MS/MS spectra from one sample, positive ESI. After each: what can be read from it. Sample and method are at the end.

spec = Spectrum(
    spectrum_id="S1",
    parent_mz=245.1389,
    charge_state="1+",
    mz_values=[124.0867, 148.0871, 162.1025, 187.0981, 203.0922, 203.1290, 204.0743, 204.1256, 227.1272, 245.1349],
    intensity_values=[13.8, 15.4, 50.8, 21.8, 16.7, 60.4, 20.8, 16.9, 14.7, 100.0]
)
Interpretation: Losses from the precursor: C2H2O to 203.1290, C3H6 to 203.0922. Ranked ion formulas (unconfirmed): C13H17N4O+ (72% of fragment height). Top candidate: [M+H]+ of C13H16N4O. Assuming C13H17N4O+: main product ions: 203.1290 C11H15N4+, 203.0922 C10H11N4O+, 187.0981 C10H11N4+, 162.1025 C9H12N3+, 148.0871 C8H10N3+, 124.0867 C6H10N3+. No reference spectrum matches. Eluted at 764 s.

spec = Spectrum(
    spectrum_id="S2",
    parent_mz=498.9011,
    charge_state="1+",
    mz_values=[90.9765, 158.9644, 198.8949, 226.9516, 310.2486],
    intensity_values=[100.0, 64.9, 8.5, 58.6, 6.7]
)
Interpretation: Reads as salt cluster ion (C7H3O10F6Na6+). Estimated probability 0.96. Eluted at 744 s.

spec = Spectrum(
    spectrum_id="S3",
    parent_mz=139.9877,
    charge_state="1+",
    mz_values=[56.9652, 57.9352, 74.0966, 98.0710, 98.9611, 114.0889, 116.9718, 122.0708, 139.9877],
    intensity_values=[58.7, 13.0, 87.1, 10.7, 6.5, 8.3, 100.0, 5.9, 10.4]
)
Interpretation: Likely inorganic or metal-containing ion. Estimated probability 0.80. Eluted at 774 s.

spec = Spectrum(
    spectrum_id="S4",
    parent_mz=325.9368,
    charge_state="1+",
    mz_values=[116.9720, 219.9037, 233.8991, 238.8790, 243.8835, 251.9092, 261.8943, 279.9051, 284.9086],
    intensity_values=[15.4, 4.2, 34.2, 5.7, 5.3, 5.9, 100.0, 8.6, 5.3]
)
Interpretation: Likely inorganic or metal-containing ion. Estimated probability 0.80. Eluted at 658 s.

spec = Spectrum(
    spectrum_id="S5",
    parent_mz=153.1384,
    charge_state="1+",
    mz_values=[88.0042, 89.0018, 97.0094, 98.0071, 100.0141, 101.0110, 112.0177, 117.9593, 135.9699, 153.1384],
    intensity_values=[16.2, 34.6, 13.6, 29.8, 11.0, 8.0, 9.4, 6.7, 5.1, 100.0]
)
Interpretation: Ion formula C9H17N2+; adduct and structure open. A better scan would help confirm this. Much of the strong signal is not assigned to this ion. Eluted at 770 s.

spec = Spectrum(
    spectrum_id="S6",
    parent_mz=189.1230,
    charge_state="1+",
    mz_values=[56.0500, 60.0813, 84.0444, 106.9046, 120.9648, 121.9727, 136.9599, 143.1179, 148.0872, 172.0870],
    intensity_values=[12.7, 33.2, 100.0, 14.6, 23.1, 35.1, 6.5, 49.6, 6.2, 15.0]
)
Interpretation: Ion formula probably C8H17N2O3+. This spectrum alone may not be enough to confirm it. Estimated probability 0.76. Eluted at 689 s.
Peaks:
- 143.1179 C7H15N2O+ loss of CH2O2
- 84.0444 C4H6NO+ loss of C4H11NO2
- 60.0813 C3H10N+ loss of C5H7NO3
- 56.0500 C3H6N+ loss of C5H11NO3
Ranked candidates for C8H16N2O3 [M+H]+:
- CC(C)NC(=O)CCC(N)C(=O)O 0.18
- 2-amino-5-oxo-5-(propylamino)pentanoic acid, CCCNC(=O)CCC(N)C(=O)O 0.09
- DIBOA tetrahexose, C[N+](C)(C)C(CCC(N)=O)C(=O)[O-] 0.04
- other 0.69

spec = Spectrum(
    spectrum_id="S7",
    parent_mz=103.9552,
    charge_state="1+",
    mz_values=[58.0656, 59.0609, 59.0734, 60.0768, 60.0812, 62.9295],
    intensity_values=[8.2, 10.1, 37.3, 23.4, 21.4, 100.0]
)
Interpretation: No formula scored well. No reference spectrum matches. Eluted at 750 s.

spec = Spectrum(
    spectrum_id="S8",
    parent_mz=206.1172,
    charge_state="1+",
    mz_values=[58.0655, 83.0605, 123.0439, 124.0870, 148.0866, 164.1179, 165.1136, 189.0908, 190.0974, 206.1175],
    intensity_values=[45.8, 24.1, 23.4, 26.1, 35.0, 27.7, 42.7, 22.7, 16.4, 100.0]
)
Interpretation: Ion formula C12H16NO2+; adduct and structure open. A better scan would help confirm this. Eluted at 761 s.

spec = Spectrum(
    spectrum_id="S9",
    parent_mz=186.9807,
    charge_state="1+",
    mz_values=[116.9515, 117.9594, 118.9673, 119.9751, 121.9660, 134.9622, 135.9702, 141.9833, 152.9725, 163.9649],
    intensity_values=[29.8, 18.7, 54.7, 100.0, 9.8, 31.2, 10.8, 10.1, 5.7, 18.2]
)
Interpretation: Likely inorganic or metal-containing ion. Estimated probability 0.80. Eluted at 701 s.

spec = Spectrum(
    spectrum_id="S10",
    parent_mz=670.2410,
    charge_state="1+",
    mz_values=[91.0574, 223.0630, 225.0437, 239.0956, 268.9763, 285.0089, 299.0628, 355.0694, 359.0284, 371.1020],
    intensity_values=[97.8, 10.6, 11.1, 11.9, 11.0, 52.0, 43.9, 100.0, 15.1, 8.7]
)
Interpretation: Likely siloxane background ion. Estimated probability 0.95. Eluted at 657 s.

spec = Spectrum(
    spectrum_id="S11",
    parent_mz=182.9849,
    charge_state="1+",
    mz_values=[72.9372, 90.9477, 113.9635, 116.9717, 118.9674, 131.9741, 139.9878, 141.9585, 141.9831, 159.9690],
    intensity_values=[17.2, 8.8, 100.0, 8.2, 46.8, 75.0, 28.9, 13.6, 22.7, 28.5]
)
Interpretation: Likely inorganic or metal-containing ion. Estimated probability 0.80. Eluted at 683 s.

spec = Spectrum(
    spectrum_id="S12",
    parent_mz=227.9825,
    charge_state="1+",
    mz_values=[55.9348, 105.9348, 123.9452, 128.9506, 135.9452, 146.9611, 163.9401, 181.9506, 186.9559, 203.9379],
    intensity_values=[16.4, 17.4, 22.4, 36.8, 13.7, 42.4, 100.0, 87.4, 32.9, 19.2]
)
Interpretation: Likely inorganic or metal-containing ion. Estimated probability 0.80. Eluted at 868 s.

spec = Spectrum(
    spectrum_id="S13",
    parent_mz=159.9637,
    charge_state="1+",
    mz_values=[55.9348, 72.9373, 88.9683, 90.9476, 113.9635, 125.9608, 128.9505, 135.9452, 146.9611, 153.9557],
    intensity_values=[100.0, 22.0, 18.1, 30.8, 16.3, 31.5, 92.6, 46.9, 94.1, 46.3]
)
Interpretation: Likely inorganic or metal-containing ion. Estimated probability 0.80. Eluted at 866 s.

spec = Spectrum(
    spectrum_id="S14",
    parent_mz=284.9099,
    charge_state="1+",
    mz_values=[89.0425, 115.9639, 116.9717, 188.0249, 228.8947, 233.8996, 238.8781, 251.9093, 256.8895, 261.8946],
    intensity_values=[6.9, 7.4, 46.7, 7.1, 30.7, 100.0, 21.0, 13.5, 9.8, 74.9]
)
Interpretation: Likely inorganic or metal-containing ion. Estimated probability 0.80. Eluted at 656 s.

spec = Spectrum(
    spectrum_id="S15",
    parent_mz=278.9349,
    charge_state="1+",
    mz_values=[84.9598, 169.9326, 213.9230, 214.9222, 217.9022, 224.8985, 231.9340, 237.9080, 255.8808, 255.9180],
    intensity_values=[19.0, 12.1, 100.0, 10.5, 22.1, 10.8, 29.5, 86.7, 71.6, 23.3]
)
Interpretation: Likely inorganic or metal-containing ion. Estimated probability 0.80. Eluted at 827 s.

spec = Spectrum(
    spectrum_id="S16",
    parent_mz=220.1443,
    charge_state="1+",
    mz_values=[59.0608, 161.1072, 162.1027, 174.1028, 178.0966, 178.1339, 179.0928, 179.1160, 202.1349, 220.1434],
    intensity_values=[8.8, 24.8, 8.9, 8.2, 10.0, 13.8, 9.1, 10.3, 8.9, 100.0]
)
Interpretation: Ion formula probably C12H18N3O+. Estimated probability 0.80. Eluted at 762 s.
Peaks:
- 220.1434 precursor
- 178.1339 C10H16N3+ loss of C2H2O
- 178.0966 C9H12N3O+ loss of C3H6
- 174.1028 C10H12N3+ loss of C2H6O
- 162.1027 C9H12N3+ loss of C3H6O
- 161.1072 C10H13N2+ loss of C2H5NO
- 59.0608 C2H7N2+ loss of C10H11NO

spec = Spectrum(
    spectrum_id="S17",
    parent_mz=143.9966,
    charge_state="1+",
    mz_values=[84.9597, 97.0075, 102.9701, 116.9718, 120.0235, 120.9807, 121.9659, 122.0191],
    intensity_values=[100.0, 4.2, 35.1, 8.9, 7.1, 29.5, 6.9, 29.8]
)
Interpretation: Likely inorganic or metal-containing ion. Estimated probability 0.80. Eluted at 868 s.

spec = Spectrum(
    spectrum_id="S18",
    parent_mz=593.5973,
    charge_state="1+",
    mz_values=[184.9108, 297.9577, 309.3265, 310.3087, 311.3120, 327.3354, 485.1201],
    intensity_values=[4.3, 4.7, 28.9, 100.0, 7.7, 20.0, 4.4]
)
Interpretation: [M+H]+ of C38H76N2O2; a weak lead is CCCCCCCCCCCCCCCCCC(=O)NCCNC(=O)CCCCCCCCCCCCCCCCC or something close to it. Likely class: Fatty Acyls. Estimated probability 0.52. Eluted at 700 s.
Peaks:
- 327.3354 C20H43N2O+
- 310.3087 C20H40NO+
- 309.3265 C20H41N2+
Ranked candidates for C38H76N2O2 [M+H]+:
- CCCCCCCCCCCCCCCCCC(=O)NCCNC(=O)CCCCCCCCCCCCCCCCC 0.43
- other 0.57

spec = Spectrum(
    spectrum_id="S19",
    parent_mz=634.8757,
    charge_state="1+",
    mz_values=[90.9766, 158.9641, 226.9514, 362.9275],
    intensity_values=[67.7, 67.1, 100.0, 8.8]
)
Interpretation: Likely inorganic or metal-containing ion. Estimated probability 0.80. Eluted at 765 s.

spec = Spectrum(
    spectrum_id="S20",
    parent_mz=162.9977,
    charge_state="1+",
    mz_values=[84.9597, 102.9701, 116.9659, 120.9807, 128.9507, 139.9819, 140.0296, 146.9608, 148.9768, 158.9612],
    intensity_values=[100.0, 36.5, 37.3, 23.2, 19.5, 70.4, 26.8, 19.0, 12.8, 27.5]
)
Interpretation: Likely inorganic or metal-containing ion. Estimated probability 0.80. Eluted at 785 s.

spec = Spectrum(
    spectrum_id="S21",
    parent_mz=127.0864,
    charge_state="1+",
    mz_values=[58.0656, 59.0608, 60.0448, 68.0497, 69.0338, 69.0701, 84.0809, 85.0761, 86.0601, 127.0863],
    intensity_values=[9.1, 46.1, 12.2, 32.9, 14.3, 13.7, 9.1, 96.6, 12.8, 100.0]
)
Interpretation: Likely formula C6H10N2O ([M+H]+, ion C6H11N2O+). Estimated probability 0.88. Eluted at 732 s.
Peaks:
- 127.0863 precursor
- 86.0601 C4H8NO+ loss of C2H3N
- 85.0761 C4H9N2+ loss of C2H2O
- 84.0809 C5H10N+ loss of HNCO
- 69.0701 C5H9+ loss of CH2N2O
- 69.0338 C4H5O+ loss of C2H6N2
- 68.0497 C4H6N+ loss of C2H5NO
- 60.0448 C2H6NO+ loss of C4H5N
- 59.0608 C2H7N2+ loss of C4H4O
- 58.0656 C3H8N+ loss of C3H3NO
Ranked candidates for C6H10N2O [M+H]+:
- 2,4-dimethyl-4,5-dihydro-1H-pyrimidin-6-one, CC1=NC(C)CC(=O)N1 0.45
- 2-methyl-1,4,5,6-tetrahydro-1,3-diazepin-7-one, CC1=NCCCC(=O)N1 0.06
- other 0.49

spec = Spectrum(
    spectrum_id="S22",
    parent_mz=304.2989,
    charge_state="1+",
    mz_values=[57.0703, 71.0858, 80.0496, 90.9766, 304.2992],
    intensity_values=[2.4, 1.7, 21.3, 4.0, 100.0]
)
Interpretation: [M]+ of C21H38N; probably Cetylpyridinium, CCCCCCCCCCCCCCCC[n+]1ccccc1 or a near isomer. Estimated probability 0.85. Eluted at 767 s.
Peaks:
- 304.2992 precursor
- 80.0496 C5H6N+
- 71.0858 C5H11+
- 57.0703 C4H9+
Ranked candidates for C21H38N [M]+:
- Cetylpyridinium, CCCCCCCCCCCCCCCC[n+]1ccccc1 0.47
- other 0.53

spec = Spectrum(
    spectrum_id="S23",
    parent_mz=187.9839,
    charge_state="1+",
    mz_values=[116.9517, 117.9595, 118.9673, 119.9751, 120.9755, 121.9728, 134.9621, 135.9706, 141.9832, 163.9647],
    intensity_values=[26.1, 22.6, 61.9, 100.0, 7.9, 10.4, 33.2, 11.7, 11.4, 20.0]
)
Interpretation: Likely inorganic or metal-containing ion. Estimated probability 0.80. Eluted at 653 s.

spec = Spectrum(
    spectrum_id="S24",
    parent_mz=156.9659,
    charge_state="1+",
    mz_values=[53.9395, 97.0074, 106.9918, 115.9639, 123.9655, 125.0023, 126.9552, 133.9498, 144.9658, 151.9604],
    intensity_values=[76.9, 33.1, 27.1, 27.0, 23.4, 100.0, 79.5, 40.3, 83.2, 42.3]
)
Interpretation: Likely inorganic or metal-containing ion. Estimated probability 0.80. Eluted at 856 s.

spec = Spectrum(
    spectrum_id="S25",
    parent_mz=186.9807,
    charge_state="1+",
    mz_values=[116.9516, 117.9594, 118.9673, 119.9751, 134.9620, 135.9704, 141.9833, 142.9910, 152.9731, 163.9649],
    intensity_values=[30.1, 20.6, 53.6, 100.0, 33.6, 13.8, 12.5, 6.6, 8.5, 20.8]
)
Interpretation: Likely inorganic or metal-containing ion. Estimated probability 0.80. Eluted at 639 s.

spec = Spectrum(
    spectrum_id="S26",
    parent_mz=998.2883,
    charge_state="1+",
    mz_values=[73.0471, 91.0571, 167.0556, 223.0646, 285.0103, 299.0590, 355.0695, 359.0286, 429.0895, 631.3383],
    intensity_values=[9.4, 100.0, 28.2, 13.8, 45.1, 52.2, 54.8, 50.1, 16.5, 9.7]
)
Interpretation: Likely siloxane background ion. Estimated probability 0.95. Eluted at 728 s.

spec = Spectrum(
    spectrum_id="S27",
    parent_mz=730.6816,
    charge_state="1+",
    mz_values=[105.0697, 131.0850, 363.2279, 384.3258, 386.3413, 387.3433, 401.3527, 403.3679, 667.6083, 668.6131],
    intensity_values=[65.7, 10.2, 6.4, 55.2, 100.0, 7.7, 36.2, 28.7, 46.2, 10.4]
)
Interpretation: Ranked ion formulas (unconfirmed): C46H88N3O3+ (77% of fragment height). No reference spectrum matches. Eluted at 675 s.

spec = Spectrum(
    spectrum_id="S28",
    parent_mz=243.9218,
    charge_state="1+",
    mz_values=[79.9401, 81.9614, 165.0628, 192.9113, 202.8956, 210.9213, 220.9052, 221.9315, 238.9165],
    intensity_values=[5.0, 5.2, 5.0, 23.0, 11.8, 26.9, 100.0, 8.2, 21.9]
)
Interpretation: Likely inorganic or metal-containing ion. Estimated probability 0.80. Eluted at 829 s.

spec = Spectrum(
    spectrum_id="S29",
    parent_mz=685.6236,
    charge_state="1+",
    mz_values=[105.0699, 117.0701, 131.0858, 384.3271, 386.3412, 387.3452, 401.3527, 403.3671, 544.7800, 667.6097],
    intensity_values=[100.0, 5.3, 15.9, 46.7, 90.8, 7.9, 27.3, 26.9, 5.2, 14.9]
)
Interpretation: Likely formula C44H80N2O3 ([M+H]+, ion C44H81N2O3+). Likely class: Fatty Acyls. Estimated probability 0.83. Eluted at 673 s.
Peaks:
- 667.6097 C44H79N2O2+ loss of H2O
- 403.3671 C26H47N2O+
- 401.3527 C26H45N2O+
- 386.3412 C26H44NO+
- 384.3271 C26H42NO+
- 131.0858 C10H11+
- 117.0701 C9H9+
- 105.0699 C8H9+
Ranked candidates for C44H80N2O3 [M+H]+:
- CCCCCCCCCCCCCCCCCC(=O)NCc1cccc(CNC(=O)CCCCCCCCCCC(O)CCCCCC)c1 0.30
- other 0.70

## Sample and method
Sample origin: Homo sapiens
Mass spectrometer: Q Exactive
Method: Luna 1.6 um C18 PS
Extract: 80% ethanol
Material: serum (NIST SRM 1950)
Dose: dilution factor 125
Project: NIST Standard Reference Material Human Serum - Column Comparability
Tags: GNPS, NIST, Serum, Chromatography
